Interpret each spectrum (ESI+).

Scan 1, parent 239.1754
124.0758 100 C7H10NO+
156.1024 57 C8H14NO2+ loss of C5H9N
239.1755 56 C13H23N2O2+ precursor
170.1185 40 C9H16NO2+ loss of C4H7N
96.0813 26 C6H10N+
70.0651 20 C4H8N+
84.0811 11 C5H10N+
197.1286 11 C10H17N2O2+ loss of C3H6
82.0652 10 C5H8N+
193.1328 9
167.0829 8
206.1275 8
98.0960 7 C6H12N+
86.0964 6 C5H12N+
125.0791 6
207.1133 6
237.1610 6
108.0813 5 C7H10N+
181.0975 5 C9H13N2O2+ loss of C4H10
121.0751 5
94.0650 4 C6H8N+
157.1049 4
Annotation: Ion formula probably C13H23N2O2+. RT = 2.8 min

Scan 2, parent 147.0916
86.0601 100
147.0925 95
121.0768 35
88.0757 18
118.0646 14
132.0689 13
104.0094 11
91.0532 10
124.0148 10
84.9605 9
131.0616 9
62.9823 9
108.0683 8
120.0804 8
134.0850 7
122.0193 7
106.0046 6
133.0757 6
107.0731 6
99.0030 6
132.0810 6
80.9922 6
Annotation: Ion formula probably C9H11N2+. RT = 2.9 min

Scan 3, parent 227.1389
185.1289 100 C9H17N2O2+ loss of C2H2O
153.1025 39 C8H13N2O+ loss of C3H6O2
124.0759 24 C7H10NO+
138.0220 17
186.1125 12 C9H16NO3+ loss of C2H3N
185.0925 11 C8H13N2O3+ loss of C3H6
186.1319 11
70.0649 10 C4H8N+
126.0227 5
195.1131 5 C10H15N2O2+ loss of CH4O
169.0971 5 C8H13N2O2+ loss of C3H6O
227.1400 4 C11H19N2O3+ precursor
141.1030 4
120.0113 4
122.0603 3
154.0868 3
154.1062 3
Annotation: Ion C11H19N2O3+, likely [M+H]+ of C11H18N2O3; structure open. RT = 2.8 min

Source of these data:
Sample origin: Streptomyces
MS platform: maXis
Preparation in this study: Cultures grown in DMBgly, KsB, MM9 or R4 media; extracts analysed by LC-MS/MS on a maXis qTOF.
Sample: strain: SW4; medium: R4
Dataset: Dataset Creation from GNPS Molcular Networking - Pseudomonas, streptomycetes, and Nocardia spp.
Tags: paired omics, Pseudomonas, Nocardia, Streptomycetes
